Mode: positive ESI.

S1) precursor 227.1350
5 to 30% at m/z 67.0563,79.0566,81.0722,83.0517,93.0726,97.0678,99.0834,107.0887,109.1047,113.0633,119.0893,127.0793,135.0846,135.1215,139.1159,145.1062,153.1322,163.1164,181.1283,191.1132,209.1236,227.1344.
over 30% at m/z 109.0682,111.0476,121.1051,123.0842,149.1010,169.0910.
Mass differences fit H2O to 209.1236, 2 H2O to 191.1132, CH2O2 to 181.1283. It comes off at 4.8 min.

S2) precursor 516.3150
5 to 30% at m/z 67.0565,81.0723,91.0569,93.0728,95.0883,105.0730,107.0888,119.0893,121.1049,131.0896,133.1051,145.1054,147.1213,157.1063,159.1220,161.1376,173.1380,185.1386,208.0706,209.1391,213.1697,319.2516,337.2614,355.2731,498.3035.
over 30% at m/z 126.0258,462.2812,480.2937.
Mass differences fit 2 H2O to 480.2937, 3 H2O to 462.2812. It comes off at 5.0 min.

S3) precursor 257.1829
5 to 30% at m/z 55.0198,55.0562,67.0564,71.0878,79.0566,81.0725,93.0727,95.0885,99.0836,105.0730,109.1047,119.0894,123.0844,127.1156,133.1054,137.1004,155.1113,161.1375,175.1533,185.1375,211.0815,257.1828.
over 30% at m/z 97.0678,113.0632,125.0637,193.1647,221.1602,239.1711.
Mass differences fit H2O to 239.1711, 2 H2O to 221.1602. It comes off at 5.2 min.

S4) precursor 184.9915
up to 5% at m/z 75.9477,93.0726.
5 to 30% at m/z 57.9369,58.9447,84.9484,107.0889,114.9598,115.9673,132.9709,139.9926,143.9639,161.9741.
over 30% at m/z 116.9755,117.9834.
Reads as inorganic or metal-containing ion. It comes off at 5.4 min.

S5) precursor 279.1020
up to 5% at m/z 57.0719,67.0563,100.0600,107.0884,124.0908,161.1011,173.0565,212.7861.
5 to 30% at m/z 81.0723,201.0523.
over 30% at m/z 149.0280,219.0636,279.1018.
Ion formula probably C10H19N2O5S+. This spectrum alone may not be enough to confirm it. It comes off at 5.4 min.

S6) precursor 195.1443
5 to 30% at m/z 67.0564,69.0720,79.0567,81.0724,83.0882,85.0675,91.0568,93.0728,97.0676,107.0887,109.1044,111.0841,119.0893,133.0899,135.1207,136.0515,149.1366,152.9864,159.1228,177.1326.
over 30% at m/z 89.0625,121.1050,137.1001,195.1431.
Mass differences fit H2O to 177.1326. It comes off at 5.5 min.

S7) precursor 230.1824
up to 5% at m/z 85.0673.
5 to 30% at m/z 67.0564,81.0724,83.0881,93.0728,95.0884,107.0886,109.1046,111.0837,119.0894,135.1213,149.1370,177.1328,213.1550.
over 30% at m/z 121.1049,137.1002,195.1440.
Mass differences fit NH3 to 213.1550, H2O + NH3 to 195.1440. It comes off at 5.5 min.

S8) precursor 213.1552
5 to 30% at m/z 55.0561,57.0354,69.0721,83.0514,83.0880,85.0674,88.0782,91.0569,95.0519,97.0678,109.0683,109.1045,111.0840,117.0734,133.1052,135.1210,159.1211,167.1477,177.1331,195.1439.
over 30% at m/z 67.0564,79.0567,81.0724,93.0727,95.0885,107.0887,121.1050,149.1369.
Mass differences fit H2O to 195.1439, 2 H2O to 177.1331. It comes off at 5.7 min.

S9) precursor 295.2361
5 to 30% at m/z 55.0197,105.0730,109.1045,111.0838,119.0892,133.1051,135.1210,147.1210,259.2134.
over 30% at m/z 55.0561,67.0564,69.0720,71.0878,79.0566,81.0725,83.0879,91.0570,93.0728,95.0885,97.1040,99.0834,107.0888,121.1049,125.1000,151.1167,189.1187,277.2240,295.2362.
Mass differences fit H2O to 277.2240, 2 H2O to 259.2134. It comes off at 5.7 min.

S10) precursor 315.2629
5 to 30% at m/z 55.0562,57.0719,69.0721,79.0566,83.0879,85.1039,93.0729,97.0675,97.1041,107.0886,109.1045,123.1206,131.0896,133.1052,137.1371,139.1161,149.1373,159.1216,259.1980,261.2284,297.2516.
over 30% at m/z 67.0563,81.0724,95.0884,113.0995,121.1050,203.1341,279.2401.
Ion formula probably C17H35N2O3+. This scan alone may not settle the call. Much of the strong signal is not assigned to this ion. It comes off at 5.8 min.

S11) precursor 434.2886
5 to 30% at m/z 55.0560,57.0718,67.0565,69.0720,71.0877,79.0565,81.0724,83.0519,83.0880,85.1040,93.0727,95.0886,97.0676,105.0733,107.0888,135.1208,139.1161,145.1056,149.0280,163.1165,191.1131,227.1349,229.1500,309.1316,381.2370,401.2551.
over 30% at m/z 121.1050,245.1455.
Composition C23H41NNaO5+; not identified further. Another ion of the same compound would help confirm this. Much of the strong signal is not assigned to this ion. It comes off at 5.9 min.

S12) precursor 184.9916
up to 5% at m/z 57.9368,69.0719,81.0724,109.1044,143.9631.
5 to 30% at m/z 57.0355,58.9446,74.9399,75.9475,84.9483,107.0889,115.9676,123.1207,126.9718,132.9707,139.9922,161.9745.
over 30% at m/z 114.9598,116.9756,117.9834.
Reads as inorganic or metal-containing ion. It comes off at 6.0 min.

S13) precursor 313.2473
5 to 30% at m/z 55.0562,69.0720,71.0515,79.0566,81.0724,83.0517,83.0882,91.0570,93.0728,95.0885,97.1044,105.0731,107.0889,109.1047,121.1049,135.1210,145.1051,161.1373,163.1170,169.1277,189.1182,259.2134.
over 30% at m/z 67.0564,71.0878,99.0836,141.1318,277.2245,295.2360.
Mass differences fit H2O to 295.2360, 2 H2O to 277.2245. It comes off at 6.1 min.

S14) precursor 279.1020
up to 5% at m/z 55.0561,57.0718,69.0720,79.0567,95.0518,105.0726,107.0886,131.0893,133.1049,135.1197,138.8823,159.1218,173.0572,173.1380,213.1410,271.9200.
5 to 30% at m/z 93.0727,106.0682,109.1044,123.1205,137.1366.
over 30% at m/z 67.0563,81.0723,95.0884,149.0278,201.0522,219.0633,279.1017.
Ion formula probably C10H19N2O5S+. This spectrum alone may not be enough to confirm it. It comes off at 6.3 min.

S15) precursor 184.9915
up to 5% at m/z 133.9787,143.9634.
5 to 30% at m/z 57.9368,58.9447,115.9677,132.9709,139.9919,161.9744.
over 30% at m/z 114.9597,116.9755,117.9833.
Reads as inorganic or metal-containing ion. It comes off at 6.4 min.

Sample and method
Sample origin: Mus musculus
MS platform: Q Exactive
Study: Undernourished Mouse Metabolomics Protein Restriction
